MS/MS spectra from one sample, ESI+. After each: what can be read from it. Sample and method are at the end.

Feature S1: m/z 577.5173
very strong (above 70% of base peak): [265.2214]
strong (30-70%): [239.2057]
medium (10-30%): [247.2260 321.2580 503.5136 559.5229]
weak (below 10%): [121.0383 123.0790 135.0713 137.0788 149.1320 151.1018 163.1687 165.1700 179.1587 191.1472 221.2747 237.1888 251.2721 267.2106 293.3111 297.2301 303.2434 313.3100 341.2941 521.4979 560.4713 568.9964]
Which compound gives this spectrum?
Best ion formula, uncertain: C37H69O4+. RT = 57.7 min

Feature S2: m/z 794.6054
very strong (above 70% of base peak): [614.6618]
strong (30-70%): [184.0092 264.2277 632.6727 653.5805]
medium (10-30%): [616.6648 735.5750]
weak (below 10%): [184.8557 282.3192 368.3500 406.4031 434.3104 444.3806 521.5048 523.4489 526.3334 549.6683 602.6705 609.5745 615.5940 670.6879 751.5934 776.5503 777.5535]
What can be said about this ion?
Best ion formula, uncertain: C46H85NO7P+. RT = 57.7 min

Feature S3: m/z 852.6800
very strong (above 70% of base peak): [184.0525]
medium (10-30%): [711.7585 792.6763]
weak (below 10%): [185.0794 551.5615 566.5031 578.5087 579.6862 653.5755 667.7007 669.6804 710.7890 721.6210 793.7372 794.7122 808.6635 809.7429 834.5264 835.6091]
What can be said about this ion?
Tentatively the lipid PC O-42:4 (C50H94NO7P, [M+H]+). A better scan would help confirm this. RT = 57.7 min

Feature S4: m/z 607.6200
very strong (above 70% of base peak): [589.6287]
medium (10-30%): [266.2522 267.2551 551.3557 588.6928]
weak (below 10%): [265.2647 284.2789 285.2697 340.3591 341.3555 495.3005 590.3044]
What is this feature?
Best ion formula, uncertain: C40H80NO2+. The selected precursor is its M+1 isotope peak. RT = 58.0 min

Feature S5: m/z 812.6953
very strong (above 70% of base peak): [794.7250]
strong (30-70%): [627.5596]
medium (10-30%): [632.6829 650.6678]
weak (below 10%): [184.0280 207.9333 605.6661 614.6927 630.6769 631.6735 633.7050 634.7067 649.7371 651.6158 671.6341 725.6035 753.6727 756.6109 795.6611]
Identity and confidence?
Best ion formula, uncertain: C48H94NO8+. Some main peaks are unassigned, so the spectrum may be mixed. RT = 58.1 min

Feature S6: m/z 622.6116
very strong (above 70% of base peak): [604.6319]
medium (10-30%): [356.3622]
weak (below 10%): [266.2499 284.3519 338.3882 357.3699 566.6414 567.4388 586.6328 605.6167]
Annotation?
Best ion formula, uncertain: C40H80NO3+. RT = 58.1 min

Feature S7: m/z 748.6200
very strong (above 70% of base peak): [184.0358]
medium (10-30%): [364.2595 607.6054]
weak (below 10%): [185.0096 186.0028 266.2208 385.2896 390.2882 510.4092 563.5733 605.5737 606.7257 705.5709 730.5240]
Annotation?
Likely the lipid PE O-37:0 (C42H86NO7P, [M+H]+). RT = 58.1 min

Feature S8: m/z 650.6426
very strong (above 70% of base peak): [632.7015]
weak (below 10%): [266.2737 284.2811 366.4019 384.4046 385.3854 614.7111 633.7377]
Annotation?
Best ion formula, uncertain: C42H84NO3+. Some main peaks are unassigned, so the spectrum may be mixed. RT = 58.3 min

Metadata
Species: Homo sapiens
Acquired on: LTQ Orbitrap Velos
Preparation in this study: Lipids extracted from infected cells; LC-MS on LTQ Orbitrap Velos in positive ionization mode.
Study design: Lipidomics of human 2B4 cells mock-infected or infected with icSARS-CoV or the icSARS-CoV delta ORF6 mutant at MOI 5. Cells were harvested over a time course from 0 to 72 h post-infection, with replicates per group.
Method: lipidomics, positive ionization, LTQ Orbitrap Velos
Material: cells
Strain: 2B4
Treatment: icSARS-CoV delta ORF6 mutant infection
Time: 60 h post-infection
Dose: MOI 5
Data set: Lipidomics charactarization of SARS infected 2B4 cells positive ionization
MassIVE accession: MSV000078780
